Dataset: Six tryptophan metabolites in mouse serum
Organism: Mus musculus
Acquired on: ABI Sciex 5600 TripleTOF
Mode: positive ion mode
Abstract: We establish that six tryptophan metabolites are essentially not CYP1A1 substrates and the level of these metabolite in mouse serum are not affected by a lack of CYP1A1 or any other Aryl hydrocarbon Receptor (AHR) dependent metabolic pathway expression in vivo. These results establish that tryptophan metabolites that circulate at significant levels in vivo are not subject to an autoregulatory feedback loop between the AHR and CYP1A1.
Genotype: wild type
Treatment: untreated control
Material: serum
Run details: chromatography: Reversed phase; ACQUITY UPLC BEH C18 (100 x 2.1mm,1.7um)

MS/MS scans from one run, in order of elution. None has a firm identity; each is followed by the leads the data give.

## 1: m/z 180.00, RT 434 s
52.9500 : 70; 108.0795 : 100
Reads as inorganic or metal-containing ion. A better scan would help confirm this. (p = 0.78)

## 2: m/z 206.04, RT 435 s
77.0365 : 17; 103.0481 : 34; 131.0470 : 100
Reads as inorganic or metal-containing ion. A better scan would help confirm this. (p = 0.78)

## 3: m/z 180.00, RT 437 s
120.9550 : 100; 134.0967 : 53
Reads as inorganic or metal-containing ion. A better scan would help confirm this. (p = 0.78)

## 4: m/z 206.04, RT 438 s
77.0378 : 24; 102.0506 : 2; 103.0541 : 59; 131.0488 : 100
Reads as inorganic or metal-containing ion. A better scan would help confirm this. (p = 0.78)

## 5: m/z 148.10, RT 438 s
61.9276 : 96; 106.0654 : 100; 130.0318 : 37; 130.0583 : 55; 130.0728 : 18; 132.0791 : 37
Reads as inorganic or metal-containing ion. A better scan would help confirm this. (p = 0.78)

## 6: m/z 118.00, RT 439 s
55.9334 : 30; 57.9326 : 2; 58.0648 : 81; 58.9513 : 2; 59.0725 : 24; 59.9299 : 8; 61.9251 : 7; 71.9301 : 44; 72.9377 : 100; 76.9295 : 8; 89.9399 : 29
Reads as inorganic or metal-containing ion. (p = 0.80)

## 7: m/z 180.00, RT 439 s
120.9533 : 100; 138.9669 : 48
Reads as inorganic or metal-containing ion. A better scan would help confirm this. (p = 0.78)

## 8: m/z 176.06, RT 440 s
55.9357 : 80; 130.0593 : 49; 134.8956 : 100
Reads as inorganic or metal-containing ion. A better scan would help confirm this. (p = 0.78)

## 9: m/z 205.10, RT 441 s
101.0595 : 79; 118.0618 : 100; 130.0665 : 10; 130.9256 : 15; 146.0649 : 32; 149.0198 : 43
Reads as inorganic or metal-containing ion. A better scan would help confirm this. (p = 0.78)

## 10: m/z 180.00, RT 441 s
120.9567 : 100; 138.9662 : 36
Reads as inorganic or metal-containing ion. A better scan would help confirm this. (p = 0.78)

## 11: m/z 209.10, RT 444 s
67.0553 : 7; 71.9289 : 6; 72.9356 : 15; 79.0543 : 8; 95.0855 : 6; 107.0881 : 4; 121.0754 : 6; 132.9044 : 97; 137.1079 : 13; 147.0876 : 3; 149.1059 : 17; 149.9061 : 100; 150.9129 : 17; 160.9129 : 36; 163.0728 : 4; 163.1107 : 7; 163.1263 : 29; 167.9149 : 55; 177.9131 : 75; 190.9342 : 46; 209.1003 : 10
Reads as inorganic or metal-containing ion. (p = 0.80)

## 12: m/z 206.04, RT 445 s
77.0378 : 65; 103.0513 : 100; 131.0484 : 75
Reads as inorganic or metal-containing ion. A better scan would help confirm this. (p = 0.78)

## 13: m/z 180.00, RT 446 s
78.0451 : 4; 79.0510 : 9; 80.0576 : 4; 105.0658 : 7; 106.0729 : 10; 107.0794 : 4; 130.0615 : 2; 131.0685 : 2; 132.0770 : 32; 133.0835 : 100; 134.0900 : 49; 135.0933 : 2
Reads as inorganic or metal-containing ion. A better scan would help confirm this. (p = 0.78)

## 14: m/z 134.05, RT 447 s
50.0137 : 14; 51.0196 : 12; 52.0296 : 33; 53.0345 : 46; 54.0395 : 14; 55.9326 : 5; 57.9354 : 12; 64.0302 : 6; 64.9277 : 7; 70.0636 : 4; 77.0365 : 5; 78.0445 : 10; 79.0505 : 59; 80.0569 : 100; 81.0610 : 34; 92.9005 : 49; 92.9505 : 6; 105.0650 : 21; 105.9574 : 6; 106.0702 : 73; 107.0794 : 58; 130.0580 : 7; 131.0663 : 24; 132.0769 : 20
Reads as inorganic or metal-containing ion. A better scan would help confirm this. (p = 0.78)

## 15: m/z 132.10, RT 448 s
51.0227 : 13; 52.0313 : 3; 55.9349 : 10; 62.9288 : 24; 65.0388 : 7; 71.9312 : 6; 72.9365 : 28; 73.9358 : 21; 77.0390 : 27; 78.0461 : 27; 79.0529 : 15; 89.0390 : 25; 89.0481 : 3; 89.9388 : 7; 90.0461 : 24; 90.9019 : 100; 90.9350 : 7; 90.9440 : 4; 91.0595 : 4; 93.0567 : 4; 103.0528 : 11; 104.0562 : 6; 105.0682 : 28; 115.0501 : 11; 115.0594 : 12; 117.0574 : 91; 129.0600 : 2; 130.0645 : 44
No confident formula. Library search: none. The spectrum may be mixed.

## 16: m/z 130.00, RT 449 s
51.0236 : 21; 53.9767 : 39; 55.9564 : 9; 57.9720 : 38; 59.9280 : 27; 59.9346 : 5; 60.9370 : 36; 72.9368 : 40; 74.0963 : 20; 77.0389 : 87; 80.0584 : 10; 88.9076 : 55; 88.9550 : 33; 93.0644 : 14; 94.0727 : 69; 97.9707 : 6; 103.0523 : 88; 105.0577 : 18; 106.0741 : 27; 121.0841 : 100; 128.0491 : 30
Reads as inorganic or metal-containing ion. A better scan would help confirm this. (p = 0.78)

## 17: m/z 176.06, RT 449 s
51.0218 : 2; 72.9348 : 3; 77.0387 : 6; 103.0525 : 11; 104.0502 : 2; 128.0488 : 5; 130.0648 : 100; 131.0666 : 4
Reads as inorganic or metal-containing ion. A better scan would help confirm this. (p = 0.78)

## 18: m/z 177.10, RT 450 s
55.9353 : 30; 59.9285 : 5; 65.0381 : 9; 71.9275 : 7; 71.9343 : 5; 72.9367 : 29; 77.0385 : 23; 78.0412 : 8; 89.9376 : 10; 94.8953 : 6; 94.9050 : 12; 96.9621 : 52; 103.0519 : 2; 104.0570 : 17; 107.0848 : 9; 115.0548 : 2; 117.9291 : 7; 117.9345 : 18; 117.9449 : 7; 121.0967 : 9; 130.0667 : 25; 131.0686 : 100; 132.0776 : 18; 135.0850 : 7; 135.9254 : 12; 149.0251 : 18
No confident formula. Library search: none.

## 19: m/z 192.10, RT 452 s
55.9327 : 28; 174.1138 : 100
Reads as inorganic or metal-containing ion. A better scan would help confirm this. (p = 0.78)
